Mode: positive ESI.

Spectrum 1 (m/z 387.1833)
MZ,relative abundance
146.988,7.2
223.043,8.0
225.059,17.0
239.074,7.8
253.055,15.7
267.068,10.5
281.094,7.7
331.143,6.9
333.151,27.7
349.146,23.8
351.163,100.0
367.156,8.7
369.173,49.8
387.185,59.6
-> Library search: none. Candidate ion formulas, none certain: C20H24FN4O3+ (score 0.15, explains 93%). Losses from the precursor: H2O to 369.173, 2 H2O to 351.163, 3 H2O to 333.151. tR 21.7 min.

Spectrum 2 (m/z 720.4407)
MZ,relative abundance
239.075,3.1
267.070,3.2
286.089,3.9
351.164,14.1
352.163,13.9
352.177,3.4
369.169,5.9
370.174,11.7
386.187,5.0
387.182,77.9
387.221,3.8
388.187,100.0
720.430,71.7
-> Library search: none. Candidate ion formulas, none certain: C36H67NO11P+ (score 0.11, explains 97%). tR 21.7 min.

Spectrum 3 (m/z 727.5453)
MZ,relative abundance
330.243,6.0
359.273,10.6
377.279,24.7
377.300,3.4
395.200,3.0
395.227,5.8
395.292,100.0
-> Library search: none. Candidate ion formulas, none certain: C40H75N2O9+ (score 0.10, explains 92%). tR 21.7 min.

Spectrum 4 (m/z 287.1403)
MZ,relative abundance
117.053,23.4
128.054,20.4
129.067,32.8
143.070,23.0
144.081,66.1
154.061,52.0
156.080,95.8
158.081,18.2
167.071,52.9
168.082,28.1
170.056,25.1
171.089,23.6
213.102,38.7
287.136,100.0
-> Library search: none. Candidate ion formulas, none certain: C16H19N2O3+ (score 0.13, explains 66%). Low-mass fragments fit 156.080 C11H10N+, 144.081 C10H10N+, 117.053 C5H9O3+. tR 21.8 min.

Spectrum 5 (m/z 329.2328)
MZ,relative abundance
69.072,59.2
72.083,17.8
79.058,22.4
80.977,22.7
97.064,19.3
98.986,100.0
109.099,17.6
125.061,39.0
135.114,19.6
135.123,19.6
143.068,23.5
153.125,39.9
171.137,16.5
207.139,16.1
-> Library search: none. No confident formula. Low-mass fragments fit 125.061 C7H9O2+. tR 21.8 min.

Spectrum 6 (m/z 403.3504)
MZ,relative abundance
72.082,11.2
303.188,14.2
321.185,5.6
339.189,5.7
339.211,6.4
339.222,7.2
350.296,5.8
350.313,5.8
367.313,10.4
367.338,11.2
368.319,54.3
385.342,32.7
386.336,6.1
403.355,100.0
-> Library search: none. No confident formula. Losses from the precursor: H2O to 385.342. Low-mass fragments fit 72.082 C4H10N+. tR 21.8 min.

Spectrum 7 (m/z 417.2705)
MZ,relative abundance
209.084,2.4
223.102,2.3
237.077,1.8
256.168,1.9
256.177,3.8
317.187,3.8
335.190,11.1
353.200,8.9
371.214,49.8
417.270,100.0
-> Ion formula C22H38N2NaO4+; adduct and structure open. Another ion of the same compound would help confirm this. tR 21.8 min.

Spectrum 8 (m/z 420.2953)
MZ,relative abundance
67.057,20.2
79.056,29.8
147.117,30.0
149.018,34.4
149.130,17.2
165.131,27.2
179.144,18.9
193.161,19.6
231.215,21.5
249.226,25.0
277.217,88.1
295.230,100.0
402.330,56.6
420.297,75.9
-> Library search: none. No confident formula. Low-mass fragments fit 147.117 C11H15+. tR 21.8 min.

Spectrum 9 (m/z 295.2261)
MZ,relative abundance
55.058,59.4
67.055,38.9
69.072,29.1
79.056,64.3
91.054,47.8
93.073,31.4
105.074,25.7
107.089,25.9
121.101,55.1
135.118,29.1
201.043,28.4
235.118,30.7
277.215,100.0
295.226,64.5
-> Ion formula C18H31O3+; adduct and structure open. Some main peaks are unassigned, so the spectrum may be mixed. tR 21.8 min.

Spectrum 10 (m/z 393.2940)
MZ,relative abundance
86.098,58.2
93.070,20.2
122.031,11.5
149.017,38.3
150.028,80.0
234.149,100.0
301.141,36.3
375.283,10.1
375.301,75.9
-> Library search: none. No confident formula. Losses from the precursor: H2O to 375.283. Low-mass fragments fit 93.070 C7H9+. tR 21.8 min.

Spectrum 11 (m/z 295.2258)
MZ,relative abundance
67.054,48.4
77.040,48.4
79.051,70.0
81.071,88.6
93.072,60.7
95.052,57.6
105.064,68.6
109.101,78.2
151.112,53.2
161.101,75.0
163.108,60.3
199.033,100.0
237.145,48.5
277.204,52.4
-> Ion formula C18H31O3+; adduct and structure open. Some main peaks are unassigned, so the spectrum may be mixed. tR 21.8 min.

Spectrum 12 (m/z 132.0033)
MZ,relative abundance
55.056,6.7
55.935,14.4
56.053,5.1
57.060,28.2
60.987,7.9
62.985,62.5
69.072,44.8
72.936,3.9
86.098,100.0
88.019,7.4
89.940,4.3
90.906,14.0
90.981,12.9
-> Likely inorganic or metal-containing ion. A better scan would help confirm this. tR 21.9 min.

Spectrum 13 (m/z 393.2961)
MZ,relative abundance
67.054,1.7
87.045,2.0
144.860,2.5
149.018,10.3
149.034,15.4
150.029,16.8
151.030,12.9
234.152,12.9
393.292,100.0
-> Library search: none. No confident formula. Low-mass fragments fit 87.045 C4H7O2+, 67.054 C5H7+. tR 21.9 min.

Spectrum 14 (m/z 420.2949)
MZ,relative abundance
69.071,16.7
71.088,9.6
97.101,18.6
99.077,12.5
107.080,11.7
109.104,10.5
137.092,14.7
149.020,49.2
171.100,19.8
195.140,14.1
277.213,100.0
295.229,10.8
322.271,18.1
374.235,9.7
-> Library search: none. No confident formula. Low-mass fragments fit 97.101 C7H13+. tR 21.9 min.

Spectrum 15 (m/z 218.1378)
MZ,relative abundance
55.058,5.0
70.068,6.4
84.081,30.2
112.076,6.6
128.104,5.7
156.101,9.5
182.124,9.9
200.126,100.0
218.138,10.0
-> Best ion formula, uncertain: C10H20NO4+. The call may need more than this one scan. tR 21.9 min.

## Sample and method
Source given for the study: vinegar
MS platform: Agilent 5977B,  TripleTOF5600
Material: commercial vinegar
Title: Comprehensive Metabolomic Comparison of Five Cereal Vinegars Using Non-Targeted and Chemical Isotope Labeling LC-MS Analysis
